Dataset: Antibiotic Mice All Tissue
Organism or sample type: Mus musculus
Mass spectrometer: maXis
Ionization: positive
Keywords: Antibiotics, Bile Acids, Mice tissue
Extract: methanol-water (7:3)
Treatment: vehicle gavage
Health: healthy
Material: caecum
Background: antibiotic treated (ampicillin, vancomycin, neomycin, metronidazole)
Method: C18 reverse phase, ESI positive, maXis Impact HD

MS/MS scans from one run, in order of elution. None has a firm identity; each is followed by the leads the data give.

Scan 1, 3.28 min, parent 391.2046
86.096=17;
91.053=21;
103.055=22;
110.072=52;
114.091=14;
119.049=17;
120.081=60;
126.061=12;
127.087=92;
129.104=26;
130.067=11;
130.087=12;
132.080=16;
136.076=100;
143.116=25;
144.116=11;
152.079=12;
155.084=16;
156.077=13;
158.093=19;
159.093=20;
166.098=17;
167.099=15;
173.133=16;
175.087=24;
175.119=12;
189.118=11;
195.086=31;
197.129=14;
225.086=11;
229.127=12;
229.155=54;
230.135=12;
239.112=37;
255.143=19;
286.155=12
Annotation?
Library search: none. No formula scored well. Fragments with one fitting formula: 173.133 C13H17+, 127.087 C6H11N2O+, 103.055 C8H7+, 86.096 C5H12N+.

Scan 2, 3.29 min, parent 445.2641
84.047=41;
84.081=16 = C5H10N+;
86.097=41 = C5H12N+;
110.070=22 = C5H8N3+;
120.083=36;
129.068=21;
129.099=22;
131.116=13;
136.074=66 = C6H8N4+•;
143.085=15 = C11H11+;
143.113=16;
152.110=15;
160.080=13;
166.048=29;
183.077=16 = C8H11N2O3+;
183.115=36;
183.150=18 = C10H19N2O+;
186.129=18 = C13H16N+;
187.108=22 = C8H15N2O3+;
196.141=19;
197.128=67 = C10H17N2O2+;
198.132=18;
199.182=26 = C11H23N2O+;
200.103=23 = C8H14N3O3+;
200.136=17;
201.122=39 = C9H17N2O3+;
201.146=15;
203.125=19;
215.088=14 = C5H15N2O7+;
215.140=100 = C10H19N2O3+;
216.110=14;
231.101=13 = C14H15O3+;
242.152=20;
243.133=16 = C11H19N2O4+;
243.171=13 = C12H23N2O3+;
256.131=13
What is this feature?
Likely formula C20H36N4O7 ([M+H]+, ion C20H37N4O7+). This scan alone may not settle the call.

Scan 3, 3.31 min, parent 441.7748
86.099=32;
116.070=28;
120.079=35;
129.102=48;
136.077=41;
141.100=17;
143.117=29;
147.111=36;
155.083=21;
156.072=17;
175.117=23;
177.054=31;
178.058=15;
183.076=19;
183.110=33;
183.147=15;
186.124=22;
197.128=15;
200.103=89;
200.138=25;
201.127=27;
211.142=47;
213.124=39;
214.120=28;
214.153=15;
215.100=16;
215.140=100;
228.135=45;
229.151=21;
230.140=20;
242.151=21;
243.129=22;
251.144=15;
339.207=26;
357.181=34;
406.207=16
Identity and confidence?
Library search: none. No formula scored well. Fragments with one fitting formula: 136.077 C8H10NO+, 116.070 C5H10NO2+.

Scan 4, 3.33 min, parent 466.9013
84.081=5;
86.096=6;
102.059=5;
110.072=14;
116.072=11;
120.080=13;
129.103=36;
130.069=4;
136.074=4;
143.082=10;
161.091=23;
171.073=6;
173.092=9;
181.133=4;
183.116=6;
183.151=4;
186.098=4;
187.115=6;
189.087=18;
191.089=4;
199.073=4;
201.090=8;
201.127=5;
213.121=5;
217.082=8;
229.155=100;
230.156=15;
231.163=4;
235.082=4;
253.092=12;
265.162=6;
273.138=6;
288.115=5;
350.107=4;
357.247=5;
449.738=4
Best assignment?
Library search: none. No formula scored well. Fragments with one fitting formula: 161.091 C6H13N2O3+, 129.103 C6H13N2O+, 116.072 C5H10NO2+, 86.096 C5H12N+, 84.081 C5H10N+.

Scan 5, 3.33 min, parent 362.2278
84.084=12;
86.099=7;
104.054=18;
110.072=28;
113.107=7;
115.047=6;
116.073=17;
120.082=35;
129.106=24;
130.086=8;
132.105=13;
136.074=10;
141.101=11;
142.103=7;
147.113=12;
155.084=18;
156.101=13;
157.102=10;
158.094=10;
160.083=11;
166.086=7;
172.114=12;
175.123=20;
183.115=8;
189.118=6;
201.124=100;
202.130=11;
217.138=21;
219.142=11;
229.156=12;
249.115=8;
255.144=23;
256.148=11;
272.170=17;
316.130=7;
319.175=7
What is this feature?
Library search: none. No formula scored well. Fragments with one fitting formula: 157.102 C12H13+, 113.107 C6H13N2+.

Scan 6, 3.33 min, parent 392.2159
84.047=12;
110.085=8;
120.083=11;
129.101=9;
130.081=9;
136.075=66 = C8H10NO+;
143.095=10;
147.113=10 = C6H15N2O2+;
175.119=18;
177.106=8;
188.070=8 = C11H10NO2+;
197.091=8 = C9H13N2O3+ (C11H17NO2 lost);
197.130=9 = C10H17N2O2+ (C10H13NO3 lost);
201.125=26 = C12H15N3+•;
203.099=11;
215.136=12;
225.100=9;
226.120=8 = C10H16N3O3+ (C10H14O2 lost);
229.118=17 = C10H17N2O4+ (C10H13NO lost);
229.153=100 = C11H21N2O3+ (C9H9NO2 lost);
230.155=18;
231.105=10;
233.093=20 = C12H13N2O3+ (C8H17NO2 lost);
233.129=33 = C13H17N2O2+ (C7H13NO3 lost);
235.126=9;
237.134=10;
244.125=9;
249.156=8;
261.119=11;
263.138=9 = C14H19N2O3+ (C6H11NO2 lost);
271.181=11 = C17H23N2O+ (C3H7NO4 lost);
272.174=14 = C16H22N3O+ (C4H8O4 lost);
277.113=9;
277.132=12 = C18H17N2O+ (C2H13NO4 lost);
316.151=10;
333.178=9
What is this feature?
Likely formula C20H29N3O5 ([M+H]+, ion C20H30N3O5+). This scan alone may not settle the call.

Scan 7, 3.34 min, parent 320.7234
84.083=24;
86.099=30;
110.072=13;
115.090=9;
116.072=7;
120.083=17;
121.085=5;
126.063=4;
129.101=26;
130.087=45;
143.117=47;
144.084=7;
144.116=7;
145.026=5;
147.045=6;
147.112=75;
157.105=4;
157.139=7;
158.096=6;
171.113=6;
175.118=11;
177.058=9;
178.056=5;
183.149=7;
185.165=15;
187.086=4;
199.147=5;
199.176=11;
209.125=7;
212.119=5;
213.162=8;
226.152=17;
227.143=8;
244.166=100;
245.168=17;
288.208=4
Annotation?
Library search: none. No formula scored well. Fragments with one fitting formula: 116.072 C5H10NO2+.

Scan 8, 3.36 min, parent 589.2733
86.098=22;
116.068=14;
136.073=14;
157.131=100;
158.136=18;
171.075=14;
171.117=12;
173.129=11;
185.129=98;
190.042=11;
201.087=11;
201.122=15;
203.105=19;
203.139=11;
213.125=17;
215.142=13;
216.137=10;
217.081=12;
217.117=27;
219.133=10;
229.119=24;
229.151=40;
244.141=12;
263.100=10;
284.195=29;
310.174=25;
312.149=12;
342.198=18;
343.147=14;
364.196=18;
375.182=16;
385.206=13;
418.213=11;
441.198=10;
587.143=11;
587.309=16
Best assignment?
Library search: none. No formula scored well. Fragments with one fitting formula: 171.117 C13H15+, 86.098 C5H12N+.

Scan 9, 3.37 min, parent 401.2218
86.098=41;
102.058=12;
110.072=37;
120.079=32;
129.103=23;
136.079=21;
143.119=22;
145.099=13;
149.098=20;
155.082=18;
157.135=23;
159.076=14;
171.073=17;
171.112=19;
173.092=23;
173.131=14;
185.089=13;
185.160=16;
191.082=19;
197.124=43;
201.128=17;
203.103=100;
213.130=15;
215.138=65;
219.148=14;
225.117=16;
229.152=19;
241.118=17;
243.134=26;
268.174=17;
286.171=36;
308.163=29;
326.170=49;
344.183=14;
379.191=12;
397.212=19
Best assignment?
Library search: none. No formula scored well. Fragments with one fitting formula: 157.135 C8H17N2O+, 129.103 C6H13N2O+, 86.098 C5H12N+.

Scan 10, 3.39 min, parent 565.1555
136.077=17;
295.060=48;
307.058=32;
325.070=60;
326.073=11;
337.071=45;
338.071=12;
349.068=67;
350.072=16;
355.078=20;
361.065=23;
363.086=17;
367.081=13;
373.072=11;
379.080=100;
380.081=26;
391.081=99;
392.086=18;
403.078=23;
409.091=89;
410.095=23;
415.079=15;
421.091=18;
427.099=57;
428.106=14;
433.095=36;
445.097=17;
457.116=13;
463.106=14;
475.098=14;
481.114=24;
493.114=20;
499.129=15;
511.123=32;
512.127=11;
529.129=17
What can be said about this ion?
The ion is C26H29O14+.

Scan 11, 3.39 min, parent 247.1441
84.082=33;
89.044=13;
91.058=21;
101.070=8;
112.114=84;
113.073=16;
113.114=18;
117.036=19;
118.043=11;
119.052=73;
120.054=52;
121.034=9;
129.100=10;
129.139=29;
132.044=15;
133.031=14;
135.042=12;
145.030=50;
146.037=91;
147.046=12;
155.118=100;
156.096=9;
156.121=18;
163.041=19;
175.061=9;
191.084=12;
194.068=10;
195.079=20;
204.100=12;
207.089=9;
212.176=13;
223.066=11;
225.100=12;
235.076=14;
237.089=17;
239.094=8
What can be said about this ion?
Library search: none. No formula scored well. Fragments with one fitting formula: 129.139 C7H17N2+, 101.070 C4H9N2O+.

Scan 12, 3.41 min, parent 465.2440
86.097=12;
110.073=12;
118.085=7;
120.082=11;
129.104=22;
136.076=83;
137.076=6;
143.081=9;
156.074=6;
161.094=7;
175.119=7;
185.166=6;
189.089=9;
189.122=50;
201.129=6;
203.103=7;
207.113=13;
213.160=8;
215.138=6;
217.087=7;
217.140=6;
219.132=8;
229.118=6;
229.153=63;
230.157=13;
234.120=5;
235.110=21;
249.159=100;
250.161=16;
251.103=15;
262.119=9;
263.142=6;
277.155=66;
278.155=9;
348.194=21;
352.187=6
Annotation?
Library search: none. No formula scored well. Fragments with one fitting formula: 118.085 C5H12NO2+, 86.097 C5H12N+.

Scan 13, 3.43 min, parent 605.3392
86.097=17 = C5H12N+;
110.071=16 = C5H8N3+;
116.071=46 = C5H10NO2+;
136.073=14 = C3H10N3O3+;
187.142=22;
200.090=14;
215.141=40 = C13H17N3+•;
218.102=54 = C9H16NO5+;
221.124=14 = C7H17N4O4+;
229.123=17 = C15H17O2+;
229.154=63 = C11H21N2O3+;
236.109=54;
249.122=32;
251.141=40 = C13H19N2O3+;
261.127=13 = C19H17O+;
265.154=64 = C14H21N2O3+;
269.153=30 = C18H21O2+;
279.132=57 = C14H19N2O4+;
293.148=41;
295.166=77 = C15H23N2O4+;
296.172=21;
297.144=21 = C14H21N2O5+;
313.175=100 = C15H25N2O5+;
314.188=21;
323.160=93 = C16H23N2O5+;
331.145=13;
331.189=61;
341.171=82 = C16H25N2O6+;
342.178=14 = C13H28NO9+;
349.204=16;
359.186=41;
362.213=21;
377.178=16;
392.222=16 = C22H32O6+•;
406.235=27 = C23H34O6+•;
436.244=19
What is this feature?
Likely formula C27H48N4O11 ([M+H]+, ion C27H49N4O11+). Class: Carboxylic acids and derivatives.

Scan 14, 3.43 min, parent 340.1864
83.064=15;
84.044=11 = C4H6NO+;
84.061=11;
84.081=38 = C5H10N+;
86.098=24;
110.072=100;
111.073=12;
112.088=10 = C5H10N3+;
116.072=28 = C5H10NO2+;
120.057=11 = C6H6N3+;
129.102=36 = C6H13N2O+;
130.066=11 = C9H8N+;
136.078=11;
148.050=15 = C7H6N3O+ (C9H20O4 lost);
164.056=9 = C5H10NO5+ (C11H16N2 lost);
165.076=39 = C6H13O5+ (C10H13N3 lost);
166.061=18 = C7H8N3O2+ (C9H18O3 lost);
170.094=14;
172.047=10;
183.149=10 = C10H19N2O+ (C6H7NO4 lost);
185.051=10;
189.079=21 = C11H11NO2+•;
190.059=67;
191.091=13 = C8H15O5+ (C8H11N3 lost);
193.069=24;
207.090=19 = C11H13NO3+•;
217.072=11;
218.056=22;
229.152=42;
230.152=10;
235.082=32 = C12H13NO4+•;
242.097=10;
252.106=21;
253.098=22;
263.081=15;
304.103=11
Identity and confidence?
Likely formula C16H25N3O5 ([M+H]+, ion C16H26N3O5+). This scan alone may not settle the call.
Structure candidates for C16H25N3O5 [M+H]+, most likely first: CCC(C)C(NC(=O)C1CCC(=O)N1)C(=O)N1CCCC1C(=O)O 0.17 | CC(C)CC(NC(=O)C1CCC(=O)N1)C(=O)N1CCCC1C(=O)O 0.14 | none of these 0.69

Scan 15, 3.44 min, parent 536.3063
104.056=10;
107.042=6;
112.086=7 = C5H10N3+;
115.088=11;
120.083=9;
129.101=11;
136.076=100 = C8H10NO+;
143.084=7;
147.118=12 = C11H15+;
149.054=6;
157.135=8;
162.056=10 = C9H8NO2+;
167.069=7;
177.056=7;
178.081=8;
178.100=12 = C11H14O2+•;
185.118=11 = C10H17O3+;
186.085=6;
189.120=14;
212.112=6;
213.082=7 = C4H13N4O6+;
215.138=31;
221.129=17 = C12H17N2O2+;
244.132=10 = C15H18NO2+;
244.163=13;
249.158=58;
250.160=11;
256.159=6;
277.103=7;
277.151=45 = C10H21N4O5+;
278.148=16;
300.144=9;
326.130=7;
348.196=12 = C23H26NO2+ (C3H16N4O5 lost);
349.194=8;
419.226=7 = C21H31N4O5+ (C5H11NO2 lost)
What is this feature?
Ion formula probably C26H42N5O7+.
Structure candidates for C26H41N5O7 [M+H]+, most likely first: CCC(C)C(N)C(=O)NC(Cc1ccc(O)cc1)C(=O)NC(CC(C)C)C(=O)NCC(=O)NC(C)C(=O)O 0.06 | CNC(=O)C(CC(=O)O)NC(=O)C(CC(C)C)NC(=O)C(CC(C)C)NC(=O)C(N)Cc1ccc(O)cc1 0.04 | none of these 0.90

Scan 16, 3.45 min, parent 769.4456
171.116=6 = C13H15+;
183.151=8;
199.180=4;
201.125=3;
203.103=100;
204.108=8;
211.117=3;
211.147=8 = C16H19+;
227.177=4 = C12H23N2O2+;
229.153=7;
240.133=15;
258.145=11;
270.123=3;
284.163=3;
310.215=4;
311.208=5;
315.160=3;
329.230=5 = C14H29N6O3+;
339.205=15;
355.197=5;
357.214=7;
358.222=3;
413.243=48;
414.243=9;
426.269=4;
437.256=3;
450.260=3;
454.232=3;
454.269=5;
468.291=3;
496.256=3;
516.250=3;
549.342=7;
550.350=3;
567.353=6;
583.299=3
Identity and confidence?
Ion formula probably C35H61N8O11+.
